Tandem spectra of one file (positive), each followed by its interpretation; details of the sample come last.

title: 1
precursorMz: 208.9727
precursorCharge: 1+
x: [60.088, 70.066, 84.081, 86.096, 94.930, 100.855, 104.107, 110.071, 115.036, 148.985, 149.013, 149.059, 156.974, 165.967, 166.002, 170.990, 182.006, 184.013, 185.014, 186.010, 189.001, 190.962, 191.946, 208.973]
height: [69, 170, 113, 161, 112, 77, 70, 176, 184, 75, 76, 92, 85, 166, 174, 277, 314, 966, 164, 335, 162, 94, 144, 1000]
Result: Neutral losses: NH3 to 191.946, HNCO to 165.967. No confident formula. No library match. It comes off at 15 s.

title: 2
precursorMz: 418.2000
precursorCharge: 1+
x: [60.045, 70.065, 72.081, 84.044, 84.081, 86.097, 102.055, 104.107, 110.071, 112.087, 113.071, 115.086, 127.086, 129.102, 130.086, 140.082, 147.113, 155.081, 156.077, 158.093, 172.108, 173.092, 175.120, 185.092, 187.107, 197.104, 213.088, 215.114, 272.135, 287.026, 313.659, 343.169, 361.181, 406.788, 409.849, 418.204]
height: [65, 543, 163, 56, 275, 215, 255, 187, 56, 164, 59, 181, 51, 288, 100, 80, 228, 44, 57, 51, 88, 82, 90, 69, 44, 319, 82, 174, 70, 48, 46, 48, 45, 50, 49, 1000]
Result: By mass alone: 173.092 C7H13N2O3+, 172.108 C7H14N3O2+, 147.113 C6H15N2O2+, 140.082 C6H10N3O+, 130.086 C6H12NO2+, 129.102 C6H13N2O+, 127.086 C6H11N2O+, 115.086 C5H11N2O+, 113.071 C5H9N2O+, 112.087 C5H10N3+, 110.071 C5H8N3+, 104.107 C5H14NO+, 102.055 C4H8NO2+, 86.097 C5H12N+, 84.081 C5H10N+, 84.044 C4H6NO+, 72.081 C4H10N+, 70.065 C4H8N+, 60.045 C2H6NO+. No confident formula. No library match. It comes off at 19 s.

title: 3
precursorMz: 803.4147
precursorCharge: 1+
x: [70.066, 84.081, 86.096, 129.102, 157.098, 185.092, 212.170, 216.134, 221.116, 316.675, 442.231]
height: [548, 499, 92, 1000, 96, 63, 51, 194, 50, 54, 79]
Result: By mass alone: 157.098 C7H13N2O2+, 129.102 C6H13N2O+, 86.096 C5H12N+, 84.081 C5H10N+, 70.066 C4H8N+. No confident formula. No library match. It comes off at 146 s.

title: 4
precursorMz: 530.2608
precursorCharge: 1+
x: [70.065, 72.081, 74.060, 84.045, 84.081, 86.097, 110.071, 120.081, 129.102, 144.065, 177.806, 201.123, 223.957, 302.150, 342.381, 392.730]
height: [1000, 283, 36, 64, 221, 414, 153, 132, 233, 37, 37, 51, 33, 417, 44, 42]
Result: Ion formula probably C26H36N5O7+. This ion alone may not settle the call. It comes off at 168 s.
Peaks: m/z 70.065 C4H8N+; m/z 72.081 C4H10N+; m/z 84.045 C4H6NO+; m/z 84.081 C5H10N+; m/z 86.097 C5H12N+; m/z 110.071 C5H8N3+; m/z 120.081 C8H10N+; m/z 129.102 C6H13N2O+; m/z 201.123 C9H17N2O3+; m/z 302.150 C16H20N3O3+

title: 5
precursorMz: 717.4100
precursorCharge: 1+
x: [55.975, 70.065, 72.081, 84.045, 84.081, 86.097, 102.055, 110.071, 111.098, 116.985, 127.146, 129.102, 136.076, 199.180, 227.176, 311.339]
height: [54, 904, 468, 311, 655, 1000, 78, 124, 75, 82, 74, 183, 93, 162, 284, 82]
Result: By mass alone: 136.076 C8H10NO+, 129.102 C6H13N2O+, 110.071 C5H8N3+, 102.055 C4H8NO2+, 86.097 C5H12N+, 84.081 C5H10N+, 84.045 C4H6NO+, 72.081 C4H10N+, 70.065 C4H8N+. No confident formula. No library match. It comes off at 180 s.

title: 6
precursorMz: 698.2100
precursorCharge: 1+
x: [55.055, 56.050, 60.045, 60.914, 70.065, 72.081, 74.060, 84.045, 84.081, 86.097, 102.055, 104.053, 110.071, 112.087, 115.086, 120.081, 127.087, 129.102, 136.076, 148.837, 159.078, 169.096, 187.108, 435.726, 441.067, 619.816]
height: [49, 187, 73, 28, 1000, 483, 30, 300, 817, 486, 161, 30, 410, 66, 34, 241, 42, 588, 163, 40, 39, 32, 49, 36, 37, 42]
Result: By mass alone: 136.076 C8H10NO+, 129.102 C6H13N2O+, 120.081 C8H10N+, 112.087 C5H10N3+, 110.071 C5H8N3+, 102.055 C4H8NO2+, 86.097 C5H12N+, 84.081 C5H10N+, 84.045 C4H6NO+, 72.081 C4H10N+, 70.065 C4H8N+, 60.045 C2H6NO+, 56.050 C3H6N+. Tentative formulas, best first: C22H40N3O22+, score 0.10. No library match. It comes off at 204 s.

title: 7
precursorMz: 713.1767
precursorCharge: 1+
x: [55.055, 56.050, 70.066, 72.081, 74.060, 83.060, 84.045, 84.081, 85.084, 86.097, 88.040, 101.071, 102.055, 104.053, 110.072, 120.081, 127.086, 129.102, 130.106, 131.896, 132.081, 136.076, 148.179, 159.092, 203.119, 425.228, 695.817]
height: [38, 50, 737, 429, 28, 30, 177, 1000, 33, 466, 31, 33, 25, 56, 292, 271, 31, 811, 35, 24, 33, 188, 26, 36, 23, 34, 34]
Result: By mass alone: 136.076 C8H10NO+, 129.102 C6H13N2O+, 120.081 C8H10N+, 110.072 C5H8N3+, 86.097 C5H12N+, 84.081 C5H10N+, 84.045 C4H6NO+, 72.081 C4H10N+, 70.066 C4H8N+, 56.050 C3H6N+. Tentative formulas, best first: C21H38N4O21P+, score 0.19. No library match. It comes off at 206 s.

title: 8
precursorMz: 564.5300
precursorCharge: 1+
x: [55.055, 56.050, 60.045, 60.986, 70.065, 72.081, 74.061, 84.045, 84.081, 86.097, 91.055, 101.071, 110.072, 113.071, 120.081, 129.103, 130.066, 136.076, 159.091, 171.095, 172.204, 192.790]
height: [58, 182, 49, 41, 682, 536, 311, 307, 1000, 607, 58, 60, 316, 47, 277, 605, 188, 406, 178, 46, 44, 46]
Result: By mass alone: 159.091 C10H11N2+, 136.076 C8H10NO+, 130.066 C9H8N+, 129.103 C6H13N2O+, 120.081 C8H10N+, 110.072 C5H8N3+, 101.071 C4H9N2O+, 91.055 C7H7+, 86.097 C5H12N+, 84.081 C5H10N+, 84.045 C4H6NO+, 74.061 C3H8NO+, 72.081 C4H10N+, 70.065 C4H8N+, 56.050 C3H6N+, 55.055 C4H7+. No confident formula. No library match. It comes off at 209 s.

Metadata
Sample origin: Mus musculus
MS platform: Q Exactive
Study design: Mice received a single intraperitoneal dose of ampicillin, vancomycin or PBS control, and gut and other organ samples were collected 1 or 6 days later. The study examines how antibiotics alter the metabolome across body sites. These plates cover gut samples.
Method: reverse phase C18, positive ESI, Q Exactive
Extract: methanol-water (1:1)
Material: jejunum
Dataset: ABX 3D Mouse Plates 1-16
